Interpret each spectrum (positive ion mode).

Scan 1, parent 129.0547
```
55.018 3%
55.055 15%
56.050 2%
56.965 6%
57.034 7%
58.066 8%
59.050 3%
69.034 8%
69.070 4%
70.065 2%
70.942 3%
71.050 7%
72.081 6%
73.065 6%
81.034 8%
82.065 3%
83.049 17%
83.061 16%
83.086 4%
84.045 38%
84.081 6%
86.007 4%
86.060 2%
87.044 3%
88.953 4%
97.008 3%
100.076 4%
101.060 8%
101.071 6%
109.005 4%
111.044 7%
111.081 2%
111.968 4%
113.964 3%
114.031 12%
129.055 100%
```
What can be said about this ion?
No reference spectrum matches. Formula: undetermined. Precursor loses CO to 101.060, CH2O2 to 83.049, C2H4O2 to 69.034, C2H2O3 to 55.055. Small ions: 111.044 C6H7O2+, 101.060 C5H9O2+, 87.044 C4H7O2+, 84.045 C4H6NO+, 83.061 C4H7N2+, 83.049 C5H7O+, 81.034 C5H5O+, 73.065 C4H9O+, 71.050 C4H7O+, 69.070 C5H9+, 69.034 C4H5O+, 59.050 C3H7O+, 57.034 C3H5O+, 56.050 C3H6N+, 55.055 C4H7+, 55.018 C3H3O+. Possible markers: 84.045 (glutamate or glutamine fragment). It comes off at 33 s.

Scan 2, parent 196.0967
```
56.965 6%
70.066 11% C4H8N+
82.065 5% C5H8N+
87.044 28% C4H7O2+
95.060 14%
98.060 4% C5H8NO+
109.076 8%
110.060 36% C6H8NO+
111.044 4% C6H7O2+
111.056 4%
112.087 3%
120.045 6% C7H6NO+
121.029 100% C7H5O2+
122.032 4%
125.060 4%
133.076 10%
134.096 4%
136.076 7% C8H10NO+
137.060 4% C8H9O2+
137.107 3%
139.050 7%
150.008 24%
150.055 4% C8H8NO2+
150.066 28%
150.092 43% C9H12NO+
151.086 23%
153.055 8% C8H9O3+
166.087 5% C9H12NO2+
168.018 9%
168.102 7% C9H14NO2+
172.953 4%
177.053 3%
178.085 5%
178.122 5%
179.083 5%
196.096 32% C10H14NO3+ (precursor)
```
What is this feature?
Likely formula C10H13NO3 ([M+H]+, ion C10H14NO3+). Estimated probability 0.87. It comes off at 69 s.

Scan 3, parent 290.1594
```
60.081 24% C3H10N+
85.029 95% C4H5O2+
86.032 2%
101.060 21% C5H9O2+
103.039 6% C4H7O3+
129.055 42% C6H9O3+
144.102 6% C7H14NO2+
147.065 2%
213.076 7% C10H13O5+
231.086 40% C10H15O6+
232.090 2%
290.159 100% C13H24NO6+ (precursor)
```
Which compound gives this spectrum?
Tentatively the lipid CAR 6:1;O2 (C13H23NO6, [M+H]+). Estimated probability 0.76. It comes off at 45 s.

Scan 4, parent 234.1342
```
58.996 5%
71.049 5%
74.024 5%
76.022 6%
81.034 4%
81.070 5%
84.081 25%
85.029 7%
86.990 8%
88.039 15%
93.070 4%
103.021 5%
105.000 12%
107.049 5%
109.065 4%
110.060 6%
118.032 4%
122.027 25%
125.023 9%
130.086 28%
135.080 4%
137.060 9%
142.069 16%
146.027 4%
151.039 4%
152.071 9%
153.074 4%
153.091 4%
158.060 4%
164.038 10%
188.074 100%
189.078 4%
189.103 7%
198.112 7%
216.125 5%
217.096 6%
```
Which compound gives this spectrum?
Tentative composition C10H20NO5+. A better scan would help confirm this. Much of the strong signal is not assigned to this ion. It comes off at 58 s.

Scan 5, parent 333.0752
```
60.081 2%
72.081 3%
85.029 9% C4H5O2+
100.039 4% C4H6NO2+
111.044 3%
129.055 5% C6H9O3+
133.050 2%
137.060 3%
141.012 68% C5H5N2OS+
145.028 2%
156.102 6% C8H14NO2+
157.050 19% C7H9O4+
169.007 100% C6H5N2O2S+
170.010 3%
177.055 9% C10H9O3+
187.108 4% C8H15N2O3+
201.033 65% C7H9N2O3S+ (*n1cc(CC(=O)OC)c(=O)[nH]c1=S)
202.036 3%
210.076 10% C10H12NO4+
211.080 7% C11H15O2S+
213.076 5% C10H13O5+
215.023 4% C5H11O7S+
```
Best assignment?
[M+H]+ of C12H16N2O7S, probably COC(=O)Cc1cn(C2OC(CO)C(O)C2O)c(=S)[nH]c1=O. Estimated probability 0.73. It comes off at 59 s.
Possible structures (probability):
COC(=O)Cc1cn(C2OC(CO)C(O)C2O)c(=S)[nH]c1=O as [M+H]+ 0.73
COC(=O)CSc1[nH]c(=O)cc[n+]1C1OC(CO)C(O)C1O as [M+H]+ 0.04
not listed 0.23

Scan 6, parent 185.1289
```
83.086 2%
84.960 10%
97.065 2%
98.060 7% C5H8NO+
100.076 7% C5H10NO+
102.970 2%
110.990 3%
111.044 3%
121.065 3%
125.107 24% C7H13N2+
126.091 100% C7H12NO+ (*CCCN1CCCC1=O)
127.095 2%
143.118 14% C7H15N2O+
143.997 2%
153.055 2%
185.129 20% C9H17N2O2+ (precursor)
```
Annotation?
[M+H]+ of C9H16N2O2, probably N-[3-(2-oxopyrrolidin-1-yl)propyl]acetamide, CC(=O)NCCCN1CCCC1=O. Estimated probability 0.73. It comes off at 64 s.
Possible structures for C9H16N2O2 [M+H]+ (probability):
N-[3-(2-oxopyrrolidin-1-yl)propyl]acetamide, CC(=O)NCCCN1CCCC1=O 0.73
not listed 0.27

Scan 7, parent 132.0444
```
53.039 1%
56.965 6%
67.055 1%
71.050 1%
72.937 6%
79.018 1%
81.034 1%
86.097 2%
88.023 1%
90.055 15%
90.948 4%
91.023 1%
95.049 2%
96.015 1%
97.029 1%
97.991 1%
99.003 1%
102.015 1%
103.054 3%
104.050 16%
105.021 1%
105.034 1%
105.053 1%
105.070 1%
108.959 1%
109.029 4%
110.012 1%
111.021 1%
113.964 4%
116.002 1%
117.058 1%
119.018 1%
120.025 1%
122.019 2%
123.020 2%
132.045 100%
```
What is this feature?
Tentative composition C8H6NO+. This spectrum alone may not be enough to confirm it. It comes off at 65 s.

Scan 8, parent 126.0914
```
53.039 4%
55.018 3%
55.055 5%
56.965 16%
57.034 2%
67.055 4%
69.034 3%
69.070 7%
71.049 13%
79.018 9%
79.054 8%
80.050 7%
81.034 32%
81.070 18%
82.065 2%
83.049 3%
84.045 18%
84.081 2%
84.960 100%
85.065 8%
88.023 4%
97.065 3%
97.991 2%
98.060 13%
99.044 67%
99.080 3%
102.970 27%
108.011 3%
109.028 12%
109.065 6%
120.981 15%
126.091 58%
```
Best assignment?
The ion is C7H12NO+. A better scan would help confirm this. Much of the strong signal is not assigned to this ion. It comes off at 52 s.

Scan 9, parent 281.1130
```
70.029 29% C3H4NO+
74.024 10% C2H4NO2+
88.039 3%
120.081 100% C8H10N+
121.084 3%
130.050 4%
130.065 3%
131.049 3%
136.062 2%
166.086 42% C9H12NO2+
189.102 5% C11H13N2O+
206.985 2%
218.082 3%
235.108 39% C12H15N2O3+
281.114 12% C13H17N2O5+ (precursor)
```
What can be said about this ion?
Tentatively beta-aspartyl-phenylalanine, NC(CC(=O)NC(Cc1ccccc1)C(=O)O)C(=O)O (C13H16N2O5, [M+H]+). Estimated probability 0.62. It comes off at 69 s.
Possible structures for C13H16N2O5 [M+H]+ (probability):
beta-aspartyl-phenylalanine, NC(CC(=O)NC(Cc1ccccc1)C(=O)O)C(=O)O 0.62
Asp-Phe, NC(CC(=O)O)C(=O)NC(Cc1ccccc1)C(=O)O 0.05
not listed 0.33

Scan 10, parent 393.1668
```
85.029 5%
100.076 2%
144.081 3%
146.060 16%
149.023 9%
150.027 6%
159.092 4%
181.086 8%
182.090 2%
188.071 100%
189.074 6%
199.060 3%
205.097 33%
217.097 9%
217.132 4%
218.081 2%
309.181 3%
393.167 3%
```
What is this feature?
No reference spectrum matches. Candidate ion formulas, none certain: C19H25N2O7+ 0.09. Small ions: 85.029 C4H5O2+. It comes off at 60 s.

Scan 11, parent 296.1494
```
60.081 14% C3H10N+
85.029 100% C4H5O2+
100.076 8% C5H10NO+
107.049 11% C7H7O+
144.102 4%
150.078 11%
169.134 5%
237.076 9% C12H13O5+
296.149 41% C15H22NO5+ (precursor)
```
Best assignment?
Likely formula C15H21NO5 ([M+H]+, ion C15H22NO5+). Estimated probability 0.86. It comes off at 55 s.
Possible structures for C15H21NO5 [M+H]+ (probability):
4-hydroxyphenylacetoylcarnitine, C[N+](C)(C)CC(CC(=O)[O-])OC(=O)Cc1ccc(O)cc1 0.26
not listed 0.74

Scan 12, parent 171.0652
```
55.055 16% C4H7+
69.034 8% C4H5O+
69.070 9% C5H9+
72.045 11%
72.081 13%
79.054 58% C6H7+
81.034 5% C5H5O+
81.070 12% C6H9+
83.049 32% C5H7O+
83.086 9% C6H11+
89.071 13%
95.013 33% C5H3O2+
95.049 20% C6H7O+
97.065 13% C6H9O+
97.101 10%
98.097 5%
100.076 10%
107.049 100% C7H7O+
107.086 7%
109.029 4% C6H5O2+
110.060 7%
111.044 30% C6H7O2+
124.039 12%
124.076 11%
124.087 6%
125.060 26% C7H9O2+
125.097 5%
126.091 12%
129.055 16% C6H9O3+
135.044 35% C8H7O2+
139.039 4% C7H7O3+
148.977 6%
152.070 9%
153.055 12% C8H9O3+
154.086 9%
171.065 6% C8H11O4+ (precursor)
```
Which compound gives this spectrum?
Tentatively 3,4-dihydroxyphenylglycol, OCC(O)c1ccc(O)c(O)c1 or a related isomer (C8H10O4, [M+H]+). Estimated probability 0.59. It comes off at 49 s.
Possible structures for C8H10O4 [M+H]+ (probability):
3,4-dihydroxyphenylglycol, OCC(O)c1ccc(O)c(O)c1 0.31
1,6-Dihydroxy-4-methylcyclohexa-2,4-diene-1-carboxylic acid, CC1=CC(O)C(O)(C(=O)O)C=C1 0.08
1,6-dihydroxy-2-methylcyclohexa-2,4-dienecarboxylic acid, CC1=CC=CC(O)C1(O)C(=O)O 0.04
not listed 0.57

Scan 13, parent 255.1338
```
70.066 3%
80.050 6% C5H6N+
81.034 2%
82.065 4% C5H8N+
84.081 17% C5H10N+
85.029 5% C4H5O2+
94.065 8% C6H8N+
96.081 2%
108.044 3%
112.051 9%
120.081 2%
130.050 4%
130.086 3%
134.096 10% C9H12N+
146.096 3%
148.112 78% C10H14N+
149.116 4%
150.091 5% C9H12NO+
151.087 5% C8H11N2O+
158.097 15% C11H12N+
159.081 4%
163.123 5% C10H15N2+
167.118 3%
168.113 3%
175.123 100% C11H15N2+
176.107 7% C11H14NO+
176.126 3%
189.102 4% C11H13N2O+
191.118 4%
192.101 5% C11H14NO2+
209.128 5% C11H17N2O2+
213.123 4%
219.113 9% C12H15N2O2+
237.088 3%
237.124 12% C12H17N2O3+
255.134 19% C12H19N2O4+ (precursor)
```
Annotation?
Tentatively pyrraline, NC(CCCCn1c(C=O)ccc1CO)C(=O)O (C12H18N2O4, [M+H]+). Estimated probability 0.68. It comes off at 50 s.
Possible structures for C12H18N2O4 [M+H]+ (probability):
pyrraline, NC(CCCCn1c(C=O)ccc1CO)C(=O)O 0.68
NC(CCCCc1cc(CO)[nH]c1C=O)C(=O)O 0.04
not listed 0.28

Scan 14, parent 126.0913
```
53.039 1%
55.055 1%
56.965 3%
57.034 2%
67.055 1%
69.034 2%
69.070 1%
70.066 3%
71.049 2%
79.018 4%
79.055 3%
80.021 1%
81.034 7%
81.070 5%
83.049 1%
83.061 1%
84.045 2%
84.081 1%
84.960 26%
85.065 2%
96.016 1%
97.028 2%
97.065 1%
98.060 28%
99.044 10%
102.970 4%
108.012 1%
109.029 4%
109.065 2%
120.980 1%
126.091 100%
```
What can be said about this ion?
The ion is C7H12NO+. Possibly formed in the source. It comes off at 42 s.

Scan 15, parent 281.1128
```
70.029 28% C3H4NO+
74.024 8% C2H4NO2+
83.060 3%
84.045 13% C4H6NO+
88.039 5% C3H6NO2+
97.065 4%
107.049 13% C7H7O+
120.081 100% C8H10N+
121.084 10%
123.080 2%
126.022 2%
129.066 8% C5H9N2O2+
130.050 66% C5H8NO3+
132.066 8% C5H10NO3+
133.069 4%
135.080 3%
141.091 6% C8H13O2+
147.076 7% C5H11N2O3+
149.060 2%
152.071 8% C8H10NO2+
162.022 3%
163.075 2%
166.086 40% C9H12NO2+
189.102 4% C11H13N2O+
200.070 2%
209.038 5%
218.082 4%
235.055 4%
235.108 34% C12H15N2O3+
263.100 3%
263.139 2%
281.113 14% C13H17N2O5+ (precursor)
```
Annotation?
Tentatively beta-aspartyl-phenylalanine, NC(CC(=O)NC(Cc1ccccc1)C(=O)O)C(=O)O (C13H16N2O5, [M+H]+). Estimated probability 0.56. It comes off at 57 s.
Possible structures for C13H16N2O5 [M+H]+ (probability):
beta-aspartyl-phenylalanine, NC(CC(=O)NC(Cc1ccccc1)C(=O)O)C(=O)O 0.56
Asp-Phe, NC(CC(=O)O)C(=O)NC(Cc1ccccc1)C(=O)O 0.05
not listed 0.39

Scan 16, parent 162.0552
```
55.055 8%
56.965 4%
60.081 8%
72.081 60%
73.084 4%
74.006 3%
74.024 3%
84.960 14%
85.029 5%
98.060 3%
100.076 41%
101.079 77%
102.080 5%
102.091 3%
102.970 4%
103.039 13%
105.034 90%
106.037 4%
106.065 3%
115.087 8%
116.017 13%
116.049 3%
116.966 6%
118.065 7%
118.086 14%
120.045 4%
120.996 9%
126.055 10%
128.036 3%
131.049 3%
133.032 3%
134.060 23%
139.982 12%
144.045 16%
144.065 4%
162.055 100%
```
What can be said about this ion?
Tentative composition C9H8NO2+. It comes off at 37 s.

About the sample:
Source: Homo sapiens
Acquired on: Q Exactive
Extract: methanol
Material: urine
Clinical group: healthy
Method: C18 positive ESI, Q Exactive
Title: Amerindians UrbanizationGradient
